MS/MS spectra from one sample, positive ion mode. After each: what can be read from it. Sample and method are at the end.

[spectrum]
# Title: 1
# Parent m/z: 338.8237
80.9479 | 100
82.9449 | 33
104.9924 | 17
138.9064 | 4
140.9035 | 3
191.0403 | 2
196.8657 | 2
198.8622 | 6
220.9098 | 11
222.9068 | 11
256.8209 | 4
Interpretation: Reads as inorganic or metal-containing ion.

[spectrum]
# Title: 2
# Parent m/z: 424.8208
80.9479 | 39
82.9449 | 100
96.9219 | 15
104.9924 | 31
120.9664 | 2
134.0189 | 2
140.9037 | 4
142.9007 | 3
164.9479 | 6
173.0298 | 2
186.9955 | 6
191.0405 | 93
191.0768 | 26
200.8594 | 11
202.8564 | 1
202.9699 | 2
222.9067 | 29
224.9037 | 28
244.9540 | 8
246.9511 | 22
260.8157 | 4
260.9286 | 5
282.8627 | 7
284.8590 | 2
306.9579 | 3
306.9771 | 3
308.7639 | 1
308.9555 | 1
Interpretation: Reads as inorganic or metal-containing ion.

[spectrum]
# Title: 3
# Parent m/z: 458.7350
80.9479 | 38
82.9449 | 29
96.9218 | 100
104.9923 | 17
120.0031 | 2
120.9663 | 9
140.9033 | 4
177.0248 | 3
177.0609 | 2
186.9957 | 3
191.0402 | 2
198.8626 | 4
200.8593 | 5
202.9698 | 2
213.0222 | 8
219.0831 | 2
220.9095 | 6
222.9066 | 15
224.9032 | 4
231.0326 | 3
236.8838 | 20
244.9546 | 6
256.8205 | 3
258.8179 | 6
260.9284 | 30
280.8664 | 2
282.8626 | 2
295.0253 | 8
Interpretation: Reads as inorganic or metal-containing ion.

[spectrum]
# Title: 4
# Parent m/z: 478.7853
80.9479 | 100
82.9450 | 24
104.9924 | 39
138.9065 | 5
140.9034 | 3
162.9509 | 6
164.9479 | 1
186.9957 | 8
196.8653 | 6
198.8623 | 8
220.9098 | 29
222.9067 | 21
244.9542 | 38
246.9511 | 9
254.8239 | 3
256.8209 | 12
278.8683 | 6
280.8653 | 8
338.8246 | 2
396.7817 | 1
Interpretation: Reads as inorganic or metal-containing ion.

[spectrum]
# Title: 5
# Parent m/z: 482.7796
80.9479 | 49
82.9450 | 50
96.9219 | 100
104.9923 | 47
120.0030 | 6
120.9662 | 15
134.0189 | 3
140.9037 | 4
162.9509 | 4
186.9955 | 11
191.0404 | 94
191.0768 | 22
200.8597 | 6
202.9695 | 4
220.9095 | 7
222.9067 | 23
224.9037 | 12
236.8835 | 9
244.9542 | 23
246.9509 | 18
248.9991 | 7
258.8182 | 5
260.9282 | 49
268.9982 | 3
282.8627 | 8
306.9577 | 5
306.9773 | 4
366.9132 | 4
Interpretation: Reads as inorganic or metal-containing ion.

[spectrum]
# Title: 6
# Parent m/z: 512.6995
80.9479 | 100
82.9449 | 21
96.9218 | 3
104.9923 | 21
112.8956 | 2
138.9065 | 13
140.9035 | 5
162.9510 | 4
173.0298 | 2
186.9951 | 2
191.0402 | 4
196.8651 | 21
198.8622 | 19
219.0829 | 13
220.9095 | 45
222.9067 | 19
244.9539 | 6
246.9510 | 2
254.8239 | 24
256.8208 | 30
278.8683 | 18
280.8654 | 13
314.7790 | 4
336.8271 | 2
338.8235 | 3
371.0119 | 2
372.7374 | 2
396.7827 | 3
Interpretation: Reads as inorganic or metal-containing ion.

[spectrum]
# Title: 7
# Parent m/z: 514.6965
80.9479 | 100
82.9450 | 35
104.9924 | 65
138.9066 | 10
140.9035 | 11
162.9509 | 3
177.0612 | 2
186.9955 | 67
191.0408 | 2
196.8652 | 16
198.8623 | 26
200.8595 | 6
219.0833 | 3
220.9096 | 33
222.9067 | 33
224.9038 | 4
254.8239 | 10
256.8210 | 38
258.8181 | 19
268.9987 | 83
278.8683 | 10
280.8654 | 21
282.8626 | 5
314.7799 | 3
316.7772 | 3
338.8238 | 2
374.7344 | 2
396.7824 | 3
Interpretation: Reads as inorganic or metal-containing ion.

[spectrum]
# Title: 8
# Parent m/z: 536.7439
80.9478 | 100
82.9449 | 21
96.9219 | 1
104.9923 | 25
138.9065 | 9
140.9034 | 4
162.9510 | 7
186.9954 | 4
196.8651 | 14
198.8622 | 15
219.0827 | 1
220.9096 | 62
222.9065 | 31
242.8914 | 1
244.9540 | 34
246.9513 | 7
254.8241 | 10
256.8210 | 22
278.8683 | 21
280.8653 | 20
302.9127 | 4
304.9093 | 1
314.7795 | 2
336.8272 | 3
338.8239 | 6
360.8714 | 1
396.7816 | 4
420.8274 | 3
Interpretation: Reads as inorganic or metal-containing ion.

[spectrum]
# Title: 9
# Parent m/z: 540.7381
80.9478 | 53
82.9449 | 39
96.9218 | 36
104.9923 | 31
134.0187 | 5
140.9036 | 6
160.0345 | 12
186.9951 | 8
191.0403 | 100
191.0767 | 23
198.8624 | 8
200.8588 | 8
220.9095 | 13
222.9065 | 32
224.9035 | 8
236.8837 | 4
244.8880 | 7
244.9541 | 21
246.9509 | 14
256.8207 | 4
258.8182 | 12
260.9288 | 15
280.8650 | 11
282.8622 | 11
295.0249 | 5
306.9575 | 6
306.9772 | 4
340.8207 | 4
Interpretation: Reads as inorganic or metal-containing ion.

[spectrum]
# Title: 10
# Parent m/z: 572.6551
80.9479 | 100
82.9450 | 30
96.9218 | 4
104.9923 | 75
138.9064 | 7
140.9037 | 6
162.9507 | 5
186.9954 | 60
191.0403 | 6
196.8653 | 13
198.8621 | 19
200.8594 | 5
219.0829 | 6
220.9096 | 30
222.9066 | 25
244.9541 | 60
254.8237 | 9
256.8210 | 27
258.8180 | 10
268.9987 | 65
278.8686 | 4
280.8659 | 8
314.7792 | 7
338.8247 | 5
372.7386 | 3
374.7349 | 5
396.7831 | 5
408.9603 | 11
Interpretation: Reads as inorganic or metal-containing ion.

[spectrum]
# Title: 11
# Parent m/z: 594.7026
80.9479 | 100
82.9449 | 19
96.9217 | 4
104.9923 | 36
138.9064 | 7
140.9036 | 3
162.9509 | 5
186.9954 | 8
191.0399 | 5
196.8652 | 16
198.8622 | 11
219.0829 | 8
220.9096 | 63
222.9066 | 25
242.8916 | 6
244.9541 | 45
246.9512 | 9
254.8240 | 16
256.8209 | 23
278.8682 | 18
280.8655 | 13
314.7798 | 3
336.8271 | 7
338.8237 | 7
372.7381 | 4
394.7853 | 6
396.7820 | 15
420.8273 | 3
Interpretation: Reads as inorganic or metal-containing ion.

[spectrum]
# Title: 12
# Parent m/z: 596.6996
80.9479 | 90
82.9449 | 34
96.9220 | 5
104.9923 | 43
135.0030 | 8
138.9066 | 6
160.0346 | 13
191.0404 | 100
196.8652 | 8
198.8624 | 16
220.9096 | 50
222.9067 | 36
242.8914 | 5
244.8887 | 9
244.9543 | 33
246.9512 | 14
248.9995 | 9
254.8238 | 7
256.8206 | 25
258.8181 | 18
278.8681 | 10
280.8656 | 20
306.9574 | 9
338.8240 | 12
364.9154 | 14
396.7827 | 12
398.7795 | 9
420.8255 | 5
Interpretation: Reads as inorganic or metal-containing ion.

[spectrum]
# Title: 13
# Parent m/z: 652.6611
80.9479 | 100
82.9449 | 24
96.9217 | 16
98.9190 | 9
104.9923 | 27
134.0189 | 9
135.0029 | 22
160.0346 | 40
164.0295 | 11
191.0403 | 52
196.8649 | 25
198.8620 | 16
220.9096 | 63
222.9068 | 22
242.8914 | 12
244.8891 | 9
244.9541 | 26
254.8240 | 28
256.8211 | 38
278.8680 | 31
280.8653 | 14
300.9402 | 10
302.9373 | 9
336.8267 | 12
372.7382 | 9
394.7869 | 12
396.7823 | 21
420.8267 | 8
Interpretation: Reads as inorganic or metal-containing ion.

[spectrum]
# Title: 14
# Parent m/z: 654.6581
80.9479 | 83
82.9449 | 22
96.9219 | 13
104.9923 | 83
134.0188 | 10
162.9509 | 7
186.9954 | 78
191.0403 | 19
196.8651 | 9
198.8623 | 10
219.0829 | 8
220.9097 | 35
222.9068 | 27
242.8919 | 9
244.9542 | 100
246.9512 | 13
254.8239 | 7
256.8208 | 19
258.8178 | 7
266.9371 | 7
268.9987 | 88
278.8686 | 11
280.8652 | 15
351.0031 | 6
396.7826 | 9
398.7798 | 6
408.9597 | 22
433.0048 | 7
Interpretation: Reads as inorganic or metal-containing ion.

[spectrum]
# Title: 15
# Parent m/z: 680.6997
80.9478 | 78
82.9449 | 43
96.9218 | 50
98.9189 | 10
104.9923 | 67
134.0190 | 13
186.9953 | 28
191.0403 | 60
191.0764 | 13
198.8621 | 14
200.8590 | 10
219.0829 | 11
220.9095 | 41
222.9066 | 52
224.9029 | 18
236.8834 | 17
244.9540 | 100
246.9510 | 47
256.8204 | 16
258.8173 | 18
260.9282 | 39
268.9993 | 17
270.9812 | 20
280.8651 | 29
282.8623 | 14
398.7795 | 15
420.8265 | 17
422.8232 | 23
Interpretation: Reads as inorganic or metal-containing ion.

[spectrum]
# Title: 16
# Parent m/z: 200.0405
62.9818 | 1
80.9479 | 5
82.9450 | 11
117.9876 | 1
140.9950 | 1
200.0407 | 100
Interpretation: Reads as inorganic or metal-containing ion.

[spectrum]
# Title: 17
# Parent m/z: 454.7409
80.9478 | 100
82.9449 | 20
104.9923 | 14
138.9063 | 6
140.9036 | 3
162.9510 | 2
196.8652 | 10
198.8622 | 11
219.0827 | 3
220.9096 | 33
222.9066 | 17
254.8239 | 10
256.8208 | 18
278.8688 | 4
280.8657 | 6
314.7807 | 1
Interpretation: Reads as inorganic or metal-containing ion.

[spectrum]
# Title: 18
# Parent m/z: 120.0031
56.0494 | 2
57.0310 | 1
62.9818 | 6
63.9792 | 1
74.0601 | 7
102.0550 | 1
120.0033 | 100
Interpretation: No annotation.

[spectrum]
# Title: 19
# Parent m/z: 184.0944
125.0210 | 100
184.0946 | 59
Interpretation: Ion C7H15NNaO3+, likely [M+Na]+ of C7H15NO3; structure open. Another ion of the same compound would help confirm this.
Peaks:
184.0946 C7H15NNaO3+ (precursor)
125.0210 C4H6NaO3+ (loss of C3H9N)
